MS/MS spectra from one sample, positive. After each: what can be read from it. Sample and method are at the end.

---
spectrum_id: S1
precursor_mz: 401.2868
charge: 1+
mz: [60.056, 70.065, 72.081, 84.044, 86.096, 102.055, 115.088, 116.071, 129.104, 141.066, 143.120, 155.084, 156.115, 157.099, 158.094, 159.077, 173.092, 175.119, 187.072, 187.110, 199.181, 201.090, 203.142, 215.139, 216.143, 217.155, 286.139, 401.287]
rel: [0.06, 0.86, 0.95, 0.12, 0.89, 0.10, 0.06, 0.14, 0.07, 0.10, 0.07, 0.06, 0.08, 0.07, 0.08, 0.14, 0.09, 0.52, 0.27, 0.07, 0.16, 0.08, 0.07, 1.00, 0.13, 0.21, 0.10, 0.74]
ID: [M+H]+ of C18H36N6O4; probably leucylleucylarginine, CC(C)CC(N)C(=O)NC(CC(C)C)C(=O)NC(CCCN=C(N)N)C(=O)O or a near isomer. Class: Polypeptides. Elutes at 1.3 min.
Annotated peaks: 70.065: C4H8N+; 72.081: C4H10N+; 84.044: C4H6NO+; 86.096: C5H12N+; 102.055: C4H8NO2+; 116.071: C5H10NO2+; 141.066: C6H9N2O2+; 159.077: C6H11N2O3+; 173.092: C7H13N2O3+; 175.119: C6H15N4O2+; 199.181: C11H23N2O+; 201.090: C13H13O2+; 215.139: C10H19N2O3+; 217.155: C10H21N2O3+; 401.287: C18H37N6O4+ (precursor)

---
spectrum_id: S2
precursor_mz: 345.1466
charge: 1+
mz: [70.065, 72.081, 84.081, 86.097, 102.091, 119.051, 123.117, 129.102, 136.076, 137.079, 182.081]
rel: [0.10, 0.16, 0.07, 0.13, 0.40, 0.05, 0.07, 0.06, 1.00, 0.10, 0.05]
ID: Ion formula probably C18H21N2O5+. This scan alone may not settle the call. Elutes at 1.2 min.
Candidates for C18H20N2O5 [M+H]+, with the chance of each: Tyr-Tyr, NC(Cc1ccc(O)cc1)C(=O)NC(Cc1ccc(O)cc1)C(=O)O (0.32); something else (0.68)
Annotated peaks: 70.065: C4H8N+; 72.081: C4H10N+; 84.081: C5H10N+; 86.097: C5H12N+; 102.091: C5H12NO+; 123.117: C9H15+; 129.102: C6H13N2O+; 136.076: C8H10NO+; 182.081: C9H12NO3+

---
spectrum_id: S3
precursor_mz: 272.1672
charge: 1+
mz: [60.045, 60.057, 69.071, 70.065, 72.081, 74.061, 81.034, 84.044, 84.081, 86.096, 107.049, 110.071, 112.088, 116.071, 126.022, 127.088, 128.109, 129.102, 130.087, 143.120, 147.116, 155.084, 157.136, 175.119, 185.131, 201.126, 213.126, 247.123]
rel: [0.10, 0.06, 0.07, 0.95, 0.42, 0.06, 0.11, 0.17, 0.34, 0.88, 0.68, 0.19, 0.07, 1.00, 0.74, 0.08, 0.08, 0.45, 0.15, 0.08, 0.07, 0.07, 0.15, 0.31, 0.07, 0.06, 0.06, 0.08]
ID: Fragments with one fitting formula: 116.071 C5H10NO2+, 86.096 C5H12N+, 84.081 C5H10N+, 84.044 C4H6NO+, 74.061 C3H8NO+, 72.081 C4H10N+, 70.065 C4H8N+, 69.071 C5H9+, 60.045 C2H6NO+. Possible markers: 86.096 (leucine or isoleucine immonium), 84.081 (lysine or pipecolate immonium), 84.044 (glutamate or glutamine fragment). Candidate ion formulas, none certain: C14H26NO2S+ 0.22. Elutes at 0.8 min.

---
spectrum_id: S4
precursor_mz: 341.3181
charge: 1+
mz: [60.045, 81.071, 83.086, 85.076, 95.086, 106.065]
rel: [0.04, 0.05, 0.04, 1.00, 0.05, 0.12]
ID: Likely formula C20H40N2O2 ([M+H]+, ion C20H41N2O2+). Elutes at 5.8 min.
Candidates for C20H40N2O2 [M+H]+, with the chance of each: CCCCCCCCCCCCCCCC(=O)NCCCC(N)=O (in silico) (0.16); something else (0.84)
Annotated peaks: 60.045: C2H6NO+; 81.071: C6H9+; 83.086: C6H11+; 85.076: C4H9N2+; 95.086: C7H11+; 106.065: C7H8N+

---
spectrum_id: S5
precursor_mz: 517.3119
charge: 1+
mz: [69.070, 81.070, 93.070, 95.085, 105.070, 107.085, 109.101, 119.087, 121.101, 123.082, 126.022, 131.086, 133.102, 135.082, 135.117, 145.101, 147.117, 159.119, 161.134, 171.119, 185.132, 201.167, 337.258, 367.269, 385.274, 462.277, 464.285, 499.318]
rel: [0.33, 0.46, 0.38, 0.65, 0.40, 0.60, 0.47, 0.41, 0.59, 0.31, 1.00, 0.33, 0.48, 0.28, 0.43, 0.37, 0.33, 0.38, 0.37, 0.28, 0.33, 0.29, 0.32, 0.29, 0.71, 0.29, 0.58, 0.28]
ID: Ion formula probably C28H46NaO7+. Another ion of the same compound would help confirm this. Elutes at 3.9 min.
Annotated peaks: 69.070: C5H9+; 81.070: C6H9+; 93.070: C7H9+; 95.085: C7H11+; 105.070: C8H9+; 107.085: C8H11+; 109.101: C8H13+; 121.101: C9H13+; 131.086: C10H11+; 133.102: C10H13+; 135.117: C10H15+; 145.101: C11H13+; 147.117: C11H15+; 185.132: C14H17+; 337.258: C17H37O6+; 367.269: C18H39O7+; 385.274: C25H37O3+

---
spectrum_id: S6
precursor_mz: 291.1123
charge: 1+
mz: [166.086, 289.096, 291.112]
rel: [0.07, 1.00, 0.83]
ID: Candidate ion formulas, none certain: C10H19N4O4S+ 0.10. Elutes at 3.9 min.

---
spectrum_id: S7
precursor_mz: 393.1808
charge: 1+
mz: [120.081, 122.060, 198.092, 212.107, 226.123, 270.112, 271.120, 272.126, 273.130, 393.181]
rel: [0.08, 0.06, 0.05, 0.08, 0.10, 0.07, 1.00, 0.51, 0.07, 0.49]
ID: Fragments with one fitting formula: 120.081 C8H10N+. Candidate ion formulas, none certain: C15H29N4O6S+ 0.13. Elutes at 3.6 min.

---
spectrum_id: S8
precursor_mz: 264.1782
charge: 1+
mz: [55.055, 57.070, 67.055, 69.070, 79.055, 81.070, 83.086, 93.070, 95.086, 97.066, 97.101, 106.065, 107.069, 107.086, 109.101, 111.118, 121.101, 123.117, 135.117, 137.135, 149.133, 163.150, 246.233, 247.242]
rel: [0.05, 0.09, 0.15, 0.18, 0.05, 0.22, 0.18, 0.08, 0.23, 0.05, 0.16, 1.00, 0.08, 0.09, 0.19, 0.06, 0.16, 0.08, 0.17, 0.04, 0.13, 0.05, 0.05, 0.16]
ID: Ion formula probably C16H26NS+. Elutes at 5.7 min.
Candidates for C16H25NS [M+H]+, with the chance of each: 10-Isothiocyano-4-cadinene, CC1=CC2C(C(C)C)CCC(C)(N=C=S)C2CC1 (0.16); CC1CCC2C1C1C(CCC2(C)N=C=S)C1(C)C (0.07); CC1CCC(N=C=S)C2(C)CCC3C(C12)C3(C)C (0.03); something else (0.74)
Annotated peaks: 55.055: C4H7+; 57.070: C4H9+; 67.055: C5H7+; 69.070: C5H9+; 79.055: C6H7+; 81.070: C6H9+; 83.086: C6H11+; 93.070: C7H9+; 95.086: C7H11+; 97.101: C7H13+; 106.065: C7H8N+; 107.086: C8H11+; 109.101: C8H13+; 121.101: C9H13+; 123.117: C9H15+; 135.117: C10H15+; 149.133: C11H17+

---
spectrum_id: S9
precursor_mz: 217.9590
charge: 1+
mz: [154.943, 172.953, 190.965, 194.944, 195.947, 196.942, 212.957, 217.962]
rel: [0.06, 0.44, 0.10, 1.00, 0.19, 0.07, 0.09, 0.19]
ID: Likely inorganic or metal-containing ion. Elutes at 9.0 min.

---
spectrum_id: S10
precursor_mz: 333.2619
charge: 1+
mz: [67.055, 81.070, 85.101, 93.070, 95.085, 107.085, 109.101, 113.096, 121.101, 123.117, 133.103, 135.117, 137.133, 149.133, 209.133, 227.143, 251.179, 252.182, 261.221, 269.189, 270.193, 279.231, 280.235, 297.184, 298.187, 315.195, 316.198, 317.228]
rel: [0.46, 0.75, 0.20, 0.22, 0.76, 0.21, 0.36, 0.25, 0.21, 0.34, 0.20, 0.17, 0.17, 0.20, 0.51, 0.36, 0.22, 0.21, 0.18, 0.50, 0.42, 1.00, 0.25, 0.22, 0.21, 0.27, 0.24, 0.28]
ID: Ion formula probably C18H37O5+. Elutes at 4.0 min.
Annotated peaks: 67.055: C5H7+; 81.070: C6H9+; 85.101: C6H13+; 93.070: C7H9+; 95.085: C7H11+; 107.085: C8H11+; 109.101: C8H13+; 113.096: C7H13O+; 121.101: C9H13+; 123.117: C9H15+; 135.117: C10H15+; 137.133: C10H17+; 149.133: C11H17+; 261.221: C18H29O+; 279.231: C18H31O2+

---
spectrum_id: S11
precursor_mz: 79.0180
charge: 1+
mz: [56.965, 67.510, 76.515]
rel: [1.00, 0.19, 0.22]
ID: Ion formula probably C5H3O+. Possibly formed in the source. Some main peaks are unassigned, so the spectrum may be mixed. Elutes at 4.6 min.

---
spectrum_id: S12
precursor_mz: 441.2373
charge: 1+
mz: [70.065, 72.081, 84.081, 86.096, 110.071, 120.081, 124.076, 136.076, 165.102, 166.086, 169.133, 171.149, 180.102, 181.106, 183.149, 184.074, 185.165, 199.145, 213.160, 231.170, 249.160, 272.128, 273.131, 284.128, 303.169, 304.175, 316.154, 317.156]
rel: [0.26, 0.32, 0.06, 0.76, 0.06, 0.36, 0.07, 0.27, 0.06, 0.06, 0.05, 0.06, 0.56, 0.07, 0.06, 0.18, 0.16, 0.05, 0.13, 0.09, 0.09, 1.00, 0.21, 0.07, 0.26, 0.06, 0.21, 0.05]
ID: Fragments with one fitting formula: 120.081 C8H10N+, 86.096 C5H12N+, 84.081 C5H10N+, 72.081 C4H10N+, 70.065 C4H8N+. Possible markers: 120.081 (phenylalanine immonium), 70.065 (proline immonium). Candidate ion formulas, none certain: C25H33N2O5+ 0.29. Elutes at 2.7 min.

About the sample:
Source: Mus musculus
Mass spectrometer: Q-Exactive
Preparation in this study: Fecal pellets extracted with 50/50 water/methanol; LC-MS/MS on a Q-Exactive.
Treatment: intermittent hypoxia (IHH)
Latitude and longitude as deposited: 32.84 N, 117.26 W
Cage: 10
Material: feces
Time: collection 4
Setting: In chamber
Medium: high-fat diet
Genotype: LDLR knockout
Extract: 50/50 water/methanol
Dose: 4 weeks
Project: Mouse Fecal Metabolites
